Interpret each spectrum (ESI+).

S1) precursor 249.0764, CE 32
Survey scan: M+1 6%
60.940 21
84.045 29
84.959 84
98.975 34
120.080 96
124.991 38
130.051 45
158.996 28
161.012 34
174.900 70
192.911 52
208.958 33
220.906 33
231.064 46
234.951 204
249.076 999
Small ions: 120.080 C8H10N+, 84.045 C4H6NO+. Often a marker: 120.080 (phenylalanine immonium); isomers are possible. No formula scored well. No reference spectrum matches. Retention 198 s.

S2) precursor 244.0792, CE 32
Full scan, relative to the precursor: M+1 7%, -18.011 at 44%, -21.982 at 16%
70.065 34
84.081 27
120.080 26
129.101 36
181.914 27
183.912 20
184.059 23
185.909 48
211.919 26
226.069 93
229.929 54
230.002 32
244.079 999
[M+Na]+ of C8H15NO6; a weak lead is N-acetylglucosamine, CC(=O)NC1C(O)OC(CO)C(O)C1O or something close to it. Retention 198 s.

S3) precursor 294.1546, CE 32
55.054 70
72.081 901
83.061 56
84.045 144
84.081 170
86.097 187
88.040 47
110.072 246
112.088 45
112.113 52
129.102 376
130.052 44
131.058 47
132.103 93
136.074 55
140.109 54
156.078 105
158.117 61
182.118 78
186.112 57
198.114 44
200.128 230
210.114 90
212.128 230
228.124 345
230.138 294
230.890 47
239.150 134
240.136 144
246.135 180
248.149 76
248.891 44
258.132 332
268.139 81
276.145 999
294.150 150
C12H24NO7+; most likely C12H23NO7 as [M+H]+. No structure assigned. Estimated probability 0.78. The spectrum may be mixed. Retention 198 s.
Peak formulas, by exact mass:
  m/z 55.054 C4H7+
  m/z 72.081 C4H10N+
  m/z 84.045 C4H6NO+
  m/z 84.081 C5H10N+
  m/z 86.097 C5H12N+
  m/z 88.040 C3H6NO2+
  m/z 112.113 C7H14N+ (C5H10O7 lost)
  m/z 132.103 C6H14NO2+ (C6H10O5 lost)
  m/z 158.117 C8H16NO2+ (C4H8O5 lost)
  m/z 182.118 C10H16NO2+ (C2H8O5 lost)
  m/z 186.112 C9H16NO3+ (C3H8O4 lost)
  m/z 198.114 C10H16NO3+ (C2H8O4 lost)
  m/z 200.128 C10H18NO3+ (C2H6O4 lost)
  m/z 212.128 C11H18NO3+ (CH6O4 lost)
  m/z 228.124 C11H18NO4+ (CH6O3 lost)
  m/z 230.138 C11H20NO4+ (CH2O2 + H2O lost)
  m/z 246.135 C11H20NO5+ (CH4O2 lost)
  m/z 248.149 C11H22NO5+ (CH2O2 lost)
  m/z 268.139 C10H22NO7+ (C2H2 lost)
  m/z 276.145 C12H22NO6+ (H2O lost)

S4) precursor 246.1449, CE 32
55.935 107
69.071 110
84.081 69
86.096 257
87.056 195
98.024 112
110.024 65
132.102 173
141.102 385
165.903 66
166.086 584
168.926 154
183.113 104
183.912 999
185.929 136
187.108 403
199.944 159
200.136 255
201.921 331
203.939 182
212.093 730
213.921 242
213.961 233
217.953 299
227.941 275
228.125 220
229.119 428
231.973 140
C10H20N3O4+; most likely C10H19N3O4 as [M+H]+. No structure assigned. Much of the strong signal is not assigned to this ion. The spectrum may be mixed. Retention 199 s.

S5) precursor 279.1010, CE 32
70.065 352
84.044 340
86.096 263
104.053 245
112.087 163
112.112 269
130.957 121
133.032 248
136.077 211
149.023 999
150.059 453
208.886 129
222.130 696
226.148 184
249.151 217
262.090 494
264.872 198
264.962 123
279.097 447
[M+H]+ of C10H18N2O5S; a weak lead is gamma-Glutamylmethionine, CSCCC(NC(=O)CCC(N)C(=O)O)C(=O)O or something close to it. Class: Carboxylic acids and derivatives. Estimated probability 0.70. The spectrum may be mixed. Retention 200 s.
Peak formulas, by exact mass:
  m/z 70.065 C4H8N+
  m/z 84.044 C4H6NO+ (C6H13NO4S lost)
  m/z 86.096 C5H12N+ (C5H7NO5S lost)
  m/z 104.053 C4H10NS+ (C6H9NO5 lost)
  m/z 112.112 C7H14N+ (C3H5NO5S lost)
  m/z 133.032 C5H9O2S+ (C5H10N2O3 lost)
  m/z 136.077 C8H10NO+ (C2H9NO4S lost)
  m/z 149.023 C8H5O3+ (C2H14N2O2S lost)
  m/z 150.059 C5H12NO2S+ (C5H7NO3 lost)
Possible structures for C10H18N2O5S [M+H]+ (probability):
  gamma-Glutamylmethionine, CSCCC(NC(=O)CCC(N)C(=O)O)C(=O)O, p=31%
  Glu-Met, CSCCC(NC(=O)C(N)CCC(=O)O)C(=O)O, p=6%
  none of these, p=63%

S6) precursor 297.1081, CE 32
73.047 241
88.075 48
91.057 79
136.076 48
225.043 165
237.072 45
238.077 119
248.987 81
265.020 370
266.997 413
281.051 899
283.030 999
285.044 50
Reads as siloxane background ion. Estimated probability 0.95. The spectrum may be mixed. Retention 200 s.

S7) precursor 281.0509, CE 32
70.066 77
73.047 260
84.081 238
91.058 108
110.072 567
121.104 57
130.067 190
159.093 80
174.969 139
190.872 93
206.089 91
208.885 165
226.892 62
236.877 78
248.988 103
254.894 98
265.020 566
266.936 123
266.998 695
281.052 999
Reads as siloxane background ion. Estimated probability 0.95. The spectrum may be mixed. Retention 200 s.

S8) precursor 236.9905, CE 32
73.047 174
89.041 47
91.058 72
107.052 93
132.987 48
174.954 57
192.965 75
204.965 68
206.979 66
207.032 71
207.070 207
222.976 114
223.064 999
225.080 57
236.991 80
Reads as siloxane background ion. Estimated probability 0.95. The spectrum may be mixed. Retention 201 s.

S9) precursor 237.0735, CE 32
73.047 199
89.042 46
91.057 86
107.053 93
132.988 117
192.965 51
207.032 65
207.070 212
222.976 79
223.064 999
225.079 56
Reads as siloxane background ion. Estimated probability 0.95. Retention 202 s.

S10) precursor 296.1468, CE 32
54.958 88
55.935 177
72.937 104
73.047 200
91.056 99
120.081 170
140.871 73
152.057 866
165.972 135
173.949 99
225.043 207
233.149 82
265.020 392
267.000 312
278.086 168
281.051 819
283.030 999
Ion formula C13H23NNaO5+; adduct and structure open. This ion alone may not settle the call. Much of the strong signal is not assigned to this ion. Retention 202 s.

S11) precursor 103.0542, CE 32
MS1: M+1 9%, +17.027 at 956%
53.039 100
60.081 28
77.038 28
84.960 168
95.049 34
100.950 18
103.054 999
Ion formula C8H7+; adduct and structure open. May be an in-source fragment. Retention 205 s.

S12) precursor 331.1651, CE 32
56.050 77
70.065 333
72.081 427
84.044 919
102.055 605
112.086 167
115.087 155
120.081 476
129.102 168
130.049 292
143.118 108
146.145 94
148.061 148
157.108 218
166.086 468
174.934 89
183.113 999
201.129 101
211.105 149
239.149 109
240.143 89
Ion formula probably C18H23N2O4+. A better scan would help confirm this. Estimated probability 0.90. Retention 206 s.
Peak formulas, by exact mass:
  m/z 56.050 C3H6N+
  m/z 70.065 C4H8N+
  m/z 72.081 C4H10N+
  m/z 84.044 C4H6NO+
  m/z 102.055 C4H8NO2+
  m/z 115.087 C5H11N2O+
  m/z 120.081 C8H10N+
  m/z 129.102 C6H13N2O+
  m/z 130.049 C5H8NO3+
  m/z 143.118 C7H15N2O+ (C11H8O3 lost)
  m/z 148.061 C5H10NO4+ (C13H13N lost)
  m/z 166.086 C9H12NO2+ (C9H11NO2 lost)
  m/z 183.113 C9H15N2O2+ (C9H8O2 lost)
Possible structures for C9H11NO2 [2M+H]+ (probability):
  Phenylalanine, NC(Cc1ccccc1)C(=O)O, p=30%
  none of these, p=70%

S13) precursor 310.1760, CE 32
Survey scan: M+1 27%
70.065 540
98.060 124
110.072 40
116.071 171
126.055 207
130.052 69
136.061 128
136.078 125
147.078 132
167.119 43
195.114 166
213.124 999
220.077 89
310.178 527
Candidate ion formulas, none certain: C15H24N3O4+ 0.62. The first would be C15H23N3O4 as [M+H]+. If C15H24N3O4+: peaks explained: 213.124 C10H17N2O3+, 195.114 C10H15N2O2+, 167.119 C9H15N2O+, 136.061 C4H10NO4+, 126.055 C6H8NO2+, 116.071 C5H10NO2+, 110.072 C5H8N3+, 98.060 C5H8NO+, 70.065 C4H8N+. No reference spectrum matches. Retention 206 s.

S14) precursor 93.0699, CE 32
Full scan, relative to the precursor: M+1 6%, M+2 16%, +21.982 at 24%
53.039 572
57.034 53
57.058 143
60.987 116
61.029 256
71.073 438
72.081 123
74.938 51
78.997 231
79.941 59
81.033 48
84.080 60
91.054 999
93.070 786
Ion formula C7H9+; adduct and structure open. May be an in-source fragment. Retention 207 s.

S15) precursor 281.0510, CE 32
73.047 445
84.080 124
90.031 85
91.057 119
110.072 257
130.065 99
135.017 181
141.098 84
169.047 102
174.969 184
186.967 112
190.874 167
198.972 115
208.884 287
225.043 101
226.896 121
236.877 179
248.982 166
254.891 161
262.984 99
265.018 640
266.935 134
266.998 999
Reads as siloxane background ion. Estimated probability 0.95. The spectrum may be mixed. Retention 208 s.

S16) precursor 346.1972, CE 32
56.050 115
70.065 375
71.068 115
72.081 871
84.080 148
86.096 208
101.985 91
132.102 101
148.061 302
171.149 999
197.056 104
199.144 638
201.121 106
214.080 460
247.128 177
[M+H]+ of C15H27N3O6; a weak lead is Val-Val-Glu, CC(C)C(N)C(=O)NC(C(=O)NC(CCC(=O)O)C(=O)O)C(C)C or something close to it. Estimated probability 0.51. Retention 208 s.
Peak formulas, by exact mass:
  m/z 56.050 C3H6N+
  m/z 70.065 C4H8N+
  m/z 72.081 C4H10N+
  m/z 84.080 C5H10N+
  m/z 86.096 C5H12N+
  m/z 132.102 C6H14NO2+
  m/z 148.061 C5H10NO4+ (C10H18N2O2 lost)
  m/z 171.149 C9H19N2O+ (C6H9NO5 lost)
  m/z 199.144 C10H19N2O2+ (C5H9NO4 lost)
  m/z 247.128 C10H19N2O5+ (C5H9NO lost)
Possible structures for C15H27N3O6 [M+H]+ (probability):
  Val-Val-Glu, CC(C)C(N)C(=O)NC(C(=O)NC(CCC(=O)O)C(=O)O)C(C)C, p=35%
  none of these, p=65%

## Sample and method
Organism or sample type: Homo sapiens
MS platform: Thermo Q Exactive HF-X Orbitrap
Preparation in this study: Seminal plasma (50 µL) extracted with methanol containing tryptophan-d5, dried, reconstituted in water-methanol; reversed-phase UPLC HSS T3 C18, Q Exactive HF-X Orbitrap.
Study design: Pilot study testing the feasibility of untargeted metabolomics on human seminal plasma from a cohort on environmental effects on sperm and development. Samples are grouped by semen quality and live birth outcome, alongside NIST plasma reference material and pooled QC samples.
Material: seminal plasma
Birth outcome: Not-live birth
Clinical group: normal semen quality
Study: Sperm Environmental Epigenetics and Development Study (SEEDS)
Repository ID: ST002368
